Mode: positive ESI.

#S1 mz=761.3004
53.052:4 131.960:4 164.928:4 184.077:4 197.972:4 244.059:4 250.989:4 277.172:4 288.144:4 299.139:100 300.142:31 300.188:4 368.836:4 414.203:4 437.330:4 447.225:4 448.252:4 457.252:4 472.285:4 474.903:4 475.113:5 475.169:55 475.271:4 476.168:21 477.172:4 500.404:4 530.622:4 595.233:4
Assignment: Tentatively Bilirubin glucuronide, C=CC1=C(C)C(=Cc2[nH]c(Cc3[nH]c(C=C4NC(=O)C(C)=C4C=C)c(C)c3CCC(=O)O)c(CCC(=O)OC3OC(C(=O)O)C(O)C(O)C3O)c2C)NC1=O or a related isomer (C39H44N4O12, [M+H]+). Likely class: Tetrapyrroles and derivatives. Estimated probability 0.52. It comes off at 5.9 min.
Chance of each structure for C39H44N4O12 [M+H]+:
Bilirubin glucuronide, C=CC1=C(C)C(=Cc2[nH]c(Cc3[nH]c(C=C4NC(=O)C(C)=C4C=C)c(C)c3CCC(=O)O)c(CCC(=O)OC3OC(C(=O)O)C(O)C(O)C3O)c2C)NC1=O (0.23)
mono(glucosyluronic acid)bilirubin, C=CC1=C(C)C(=Cc2[nH]c(Cc3[nH]c(C=C4NC(=O)C(C)=C4C=C)c(C)c3CCC(=O)OC3OC(C(=O)O)C(O)C(O)C3O)c(CCC(=O)O)c2C)NC1=O (0.21)
C=CC1=C(C)C(=Cc2[nH]c(Cc3[nH]c(C=C4NC(=O)C(C)=C4C=C)c(C)c3CCC(=O)O)c(CCC(=O)OC3C(O)C(O)OC(C(=O)O)C3O)c2C)NC1=O (0.03)
C=CC1=C(C)C(=Cc2[nH]c(Cc3[nH]c(C=C4NC(=O)C(C)=C4C=C)c(C)c3CCC(=O)O)c(CCC(=O)OC3C(O)OC(C(=O)O)C(O)C3O)c2C)NC1=O (0.03)
not listed (0.50)
Peak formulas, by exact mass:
475.113: C25H19N2O8+
299.139: C17H19N2O3+
288.144: C13H22NO6+

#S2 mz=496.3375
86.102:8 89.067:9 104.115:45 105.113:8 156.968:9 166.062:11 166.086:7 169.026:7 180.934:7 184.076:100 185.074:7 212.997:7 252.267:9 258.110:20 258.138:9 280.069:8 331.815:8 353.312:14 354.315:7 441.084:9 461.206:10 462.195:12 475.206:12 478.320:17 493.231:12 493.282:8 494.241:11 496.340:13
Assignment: Best ion formula, uncertain: C24H51NO7P+. It comes off at 7.3 min.

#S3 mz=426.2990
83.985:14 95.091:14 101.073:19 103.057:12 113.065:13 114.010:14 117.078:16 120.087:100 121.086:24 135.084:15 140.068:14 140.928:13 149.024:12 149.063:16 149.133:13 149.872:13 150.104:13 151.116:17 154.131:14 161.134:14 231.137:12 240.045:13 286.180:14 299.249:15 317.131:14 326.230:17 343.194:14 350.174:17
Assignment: Best ion formula, uncertain: C27H40NO3+. Much of the strong signal is not assigned to this ion. It comes off at 8.2 min.

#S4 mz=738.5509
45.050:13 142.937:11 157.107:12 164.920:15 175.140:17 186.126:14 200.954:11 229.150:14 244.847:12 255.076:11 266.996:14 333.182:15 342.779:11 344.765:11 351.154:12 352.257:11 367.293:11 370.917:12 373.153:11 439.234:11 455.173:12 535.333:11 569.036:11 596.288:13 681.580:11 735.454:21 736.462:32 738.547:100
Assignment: Best ion formula, uncertain: C40H77NNaO9+. Another ion of the same compound would help confirm this. It comes off at 10.8 min.

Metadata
Organism: Mus musculus
MS platform: maXis
Study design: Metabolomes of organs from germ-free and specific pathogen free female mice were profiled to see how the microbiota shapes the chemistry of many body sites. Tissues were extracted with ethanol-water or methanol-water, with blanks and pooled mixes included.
Genotype: germ free
Health: healthy
Extract: ethanol-water (9:1)
Method: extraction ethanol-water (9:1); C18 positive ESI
Sex: female
Project: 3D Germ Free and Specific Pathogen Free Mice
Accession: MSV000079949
